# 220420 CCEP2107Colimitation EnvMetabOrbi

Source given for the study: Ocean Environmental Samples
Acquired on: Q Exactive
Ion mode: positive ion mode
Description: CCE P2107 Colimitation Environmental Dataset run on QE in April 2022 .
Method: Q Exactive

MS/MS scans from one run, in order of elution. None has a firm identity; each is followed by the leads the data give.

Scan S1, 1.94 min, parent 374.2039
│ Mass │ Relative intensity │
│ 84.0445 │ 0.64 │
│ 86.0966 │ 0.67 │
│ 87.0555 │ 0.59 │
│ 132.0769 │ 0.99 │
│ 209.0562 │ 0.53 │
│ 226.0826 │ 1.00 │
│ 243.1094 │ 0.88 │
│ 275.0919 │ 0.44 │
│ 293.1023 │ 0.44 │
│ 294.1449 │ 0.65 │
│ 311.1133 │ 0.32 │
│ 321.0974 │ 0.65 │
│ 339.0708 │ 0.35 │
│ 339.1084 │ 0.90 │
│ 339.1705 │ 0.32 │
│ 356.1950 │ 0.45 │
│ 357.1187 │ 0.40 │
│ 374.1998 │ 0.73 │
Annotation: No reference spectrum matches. No formula scored well. Low-mass fragments fit 87.0555 C3H7N2O+, 86.0966 C5H12N+, 84.0445 C4H6NO+.

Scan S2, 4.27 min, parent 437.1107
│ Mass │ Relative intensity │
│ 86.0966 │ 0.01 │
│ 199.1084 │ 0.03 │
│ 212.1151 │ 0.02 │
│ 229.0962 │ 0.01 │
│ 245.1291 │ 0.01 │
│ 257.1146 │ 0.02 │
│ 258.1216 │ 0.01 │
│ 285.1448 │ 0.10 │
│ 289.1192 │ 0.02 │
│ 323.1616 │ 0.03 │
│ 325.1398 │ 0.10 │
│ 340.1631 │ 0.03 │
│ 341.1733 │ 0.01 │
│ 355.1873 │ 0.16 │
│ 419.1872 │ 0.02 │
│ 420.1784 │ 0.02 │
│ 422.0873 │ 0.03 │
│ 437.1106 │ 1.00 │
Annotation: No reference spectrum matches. No formula scored well. Low-mass fragments fit 86.0966 C5H12N+.

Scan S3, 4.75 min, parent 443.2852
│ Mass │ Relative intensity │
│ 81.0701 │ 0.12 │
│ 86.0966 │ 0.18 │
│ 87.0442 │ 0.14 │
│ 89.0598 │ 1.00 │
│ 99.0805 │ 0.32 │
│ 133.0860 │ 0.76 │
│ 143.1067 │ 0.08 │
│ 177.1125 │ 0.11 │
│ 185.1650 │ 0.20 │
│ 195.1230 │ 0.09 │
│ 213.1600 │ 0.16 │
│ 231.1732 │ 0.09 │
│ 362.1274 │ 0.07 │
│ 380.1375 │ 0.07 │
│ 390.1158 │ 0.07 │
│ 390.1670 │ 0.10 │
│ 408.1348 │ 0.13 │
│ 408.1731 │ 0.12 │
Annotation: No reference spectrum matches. No formula scored well. Low-mass fragments fit 143.1067 C8H15O2+, 99.0805 C6H11O+, 89.0598 C4H9O2+, 87.0442 C4H7O2+, 86.0966 C5H12N+, 81.0701 C6H9+.

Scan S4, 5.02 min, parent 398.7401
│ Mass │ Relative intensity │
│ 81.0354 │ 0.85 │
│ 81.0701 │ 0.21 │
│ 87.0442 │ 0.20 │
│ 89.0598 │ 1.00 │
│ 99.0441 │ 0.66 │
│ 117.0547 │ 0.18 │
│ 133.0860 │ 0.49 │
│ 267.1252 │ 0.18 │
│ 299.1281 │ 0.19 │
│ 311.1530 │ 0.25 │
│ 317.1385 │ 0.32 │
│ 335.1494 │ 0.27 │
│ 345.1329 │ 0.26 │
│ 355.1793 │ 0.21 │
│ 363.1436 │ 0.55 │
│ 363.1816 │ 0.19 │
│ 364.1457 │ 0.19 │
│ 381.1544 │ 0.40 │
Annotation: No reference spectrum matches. No formula scored well. Low-mass fragments fit 117.0547 C5H9O3+, 99.0441 C5H7O2+, 89.0598 C4H9O2+, 87.0442 C4H7O2+, 81.0701 C6H9+.

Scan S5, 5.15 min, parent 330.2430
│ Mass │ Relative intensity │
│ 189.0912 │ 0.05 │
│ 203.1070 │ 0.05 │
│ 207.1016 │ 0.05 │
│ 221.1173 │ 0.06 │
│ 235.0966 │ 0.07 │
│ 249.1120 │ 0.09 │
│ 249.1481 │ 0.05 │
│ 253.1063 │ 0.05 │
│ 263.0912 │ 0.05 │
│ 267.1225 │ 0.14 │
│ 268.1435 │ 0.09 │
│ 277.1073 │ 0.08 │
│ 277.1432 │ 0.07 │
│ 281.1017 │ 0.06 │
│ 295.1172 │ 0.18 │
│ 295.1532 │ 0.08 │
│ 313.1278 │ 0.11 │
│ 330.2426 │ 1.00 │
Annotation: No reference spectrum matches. No formula scored well.

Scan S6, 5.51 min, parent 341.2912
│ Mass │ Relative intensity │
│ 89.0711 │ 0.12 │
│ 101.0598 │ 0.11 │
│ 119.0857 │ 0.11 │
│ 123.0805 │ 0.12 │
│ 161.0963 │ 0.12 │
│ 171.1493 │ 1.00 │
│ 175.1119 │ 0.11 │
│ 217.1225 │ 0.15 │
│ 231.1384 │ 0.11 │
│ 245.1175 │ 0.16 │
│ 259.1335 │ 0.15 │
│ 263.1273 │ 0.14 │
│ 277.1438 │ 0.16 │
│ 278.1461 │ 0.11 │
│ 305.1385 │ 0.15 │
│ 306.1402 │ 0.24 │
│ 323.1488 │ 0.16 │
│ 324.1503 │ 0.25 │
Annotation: Best ion formula, uncertain: C18H37N4O2+. This scan alone may not settle the call.
Assigned peaks: 89.0711: C3H9N2O+; 101.0598: C5H9O2+; 119.0857: C9H11+; 123.0805: C8H11O+; 161.0963: C11H13O+ (C7H24N4O lost); 171.1493: C9H19N2O+ (C9H18N2O lost); 175.1119: C12H15O+ (C6H22N4O lost)

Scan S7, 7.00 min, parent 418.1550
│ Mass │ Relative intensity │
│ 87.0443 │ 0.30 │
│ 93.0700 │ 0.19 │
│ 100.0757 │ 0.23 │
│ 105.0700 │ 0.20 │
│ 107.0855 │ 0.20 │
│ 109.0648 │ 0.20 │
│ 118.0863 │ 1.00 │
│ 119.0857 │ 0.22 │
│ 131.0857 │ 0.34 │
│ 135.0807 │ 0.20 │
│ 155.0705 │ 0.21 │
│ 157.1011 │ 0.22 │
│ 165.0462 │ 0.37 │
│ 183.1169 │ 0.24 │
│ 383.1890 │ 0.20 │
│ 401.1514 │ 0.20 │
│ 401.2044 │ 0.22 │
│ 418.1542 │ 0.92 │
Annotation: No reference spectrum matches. No formula scored well. Low-mass fragments fit 157.1011 C12H13+, 155.0705 C8H11O3+, 135.0807 C9H11O+, 131.0857 C10H11+, 119.0857 C9H11+, 118.0863 C5H12NO2+, 109.0648 C7H9O+, 107.0855 C8H11+, 105.0700 C8H9+, 100.0757 C5H10NO+, 93.0700 C7H9+, 87.0443 C4H7O2+.

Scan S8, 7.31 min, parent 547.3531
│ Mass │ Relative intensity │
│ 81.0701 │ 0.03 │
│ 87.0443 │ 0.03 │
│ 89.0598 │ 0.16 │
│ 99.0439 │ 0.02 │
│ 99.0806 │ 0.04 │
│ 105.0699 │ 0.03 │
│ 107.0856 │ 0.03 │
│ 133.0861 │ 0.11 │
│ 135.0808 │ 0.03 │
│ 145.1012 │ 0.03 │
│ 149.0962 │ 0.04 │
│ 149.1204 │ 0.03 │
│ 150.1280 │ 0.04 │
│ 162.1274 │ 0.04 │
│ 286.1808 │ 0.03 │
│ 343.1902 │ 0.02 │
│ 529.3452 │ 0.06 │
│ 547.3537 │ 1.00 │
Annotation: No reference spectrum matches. No formula scored well. Low-mass fragments fit 162.1274 C11H16N+, 150.1280 C10H16N+, 149.0962 C10H13O+, 135.0808 C9H11O+, 107.0856 C8H11+, 105.0699 C8H9+, 99.0806 C6H11O+, 99.0439 C5H7O2+, 89.0598 C4H9O2+, 87.0443 C4H7O2+, 81.0701 C6H9+.
